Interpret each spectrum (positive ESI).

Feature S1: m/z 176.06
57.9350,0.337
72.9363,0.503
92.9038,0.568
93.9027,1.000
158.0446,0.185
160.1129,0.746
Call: Likely inorganic or metal-containing ion. A better scan would help confirm this. Estimated probability 0.78. Retention 17.7 min.

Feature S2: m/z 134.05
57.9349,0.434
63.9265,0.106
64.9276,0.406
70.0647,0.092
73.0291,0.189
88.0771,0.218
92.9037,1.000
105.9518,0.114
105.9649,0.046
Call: Likely inorganic or metal-containing ion. Estimated probability 0.80. Retention 17.8 min.

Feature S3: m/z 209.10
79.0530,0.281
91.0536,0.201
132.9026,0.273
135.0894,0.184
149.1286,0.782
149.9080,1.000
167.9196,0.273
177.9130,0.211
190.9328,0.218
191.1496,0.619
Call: Likely inorganic or metal-containing ion. A better scan would help confirm this. Estimated probability 0.78. Retention 17.7 min.

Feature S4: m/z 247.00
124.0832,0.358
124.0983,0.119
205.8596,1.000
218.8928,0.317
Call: Likely inorganic or metal-containing ion. Estimated probability 0.80. Retention 17.7 min.

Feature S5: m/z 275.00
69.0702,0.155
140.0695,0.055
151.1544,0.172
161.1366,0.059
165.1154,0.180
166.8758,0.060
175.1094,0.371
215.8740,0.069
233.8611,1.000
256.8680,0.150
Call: Likely inorganic or metal-containing ion. A better scan would help confirm this. Estimated probability 0.78. Retention 17.7 min.

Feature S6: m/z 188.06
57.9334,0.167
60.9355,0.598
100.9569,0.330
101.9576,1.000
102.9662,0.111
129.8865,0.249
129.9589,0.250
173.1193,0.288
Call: Likely inorganic or metal-containing ion. A better scan would help confirm this. Estimated probability 0.78. Retention 17.7 min.

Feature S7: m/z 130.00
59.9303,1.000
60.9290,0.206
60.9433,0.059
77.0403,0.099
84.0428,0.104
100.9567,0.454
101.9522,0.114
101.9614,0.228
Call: Likely inorganic or metal-containing ion. Estimated probability 0.80. Retention 17.7 min.

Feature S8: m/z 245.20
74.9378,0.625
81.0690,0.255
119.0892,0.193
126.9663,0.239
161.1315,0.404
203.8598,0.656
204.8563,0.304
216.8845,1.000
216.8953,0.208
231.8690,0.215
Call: Likely inorganic or metal-containing ion. A better scan would help confirm this. Estimated probability 0.78. Retention 17.7 min.

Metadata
Organism or sample type: Mus musculus
MS platform: ABI Sciex 5600 TripleTOF
Genotype: Ahr heterozygous (Ahr+/-)
Treatment: none (chow diet)
Material: serum
Run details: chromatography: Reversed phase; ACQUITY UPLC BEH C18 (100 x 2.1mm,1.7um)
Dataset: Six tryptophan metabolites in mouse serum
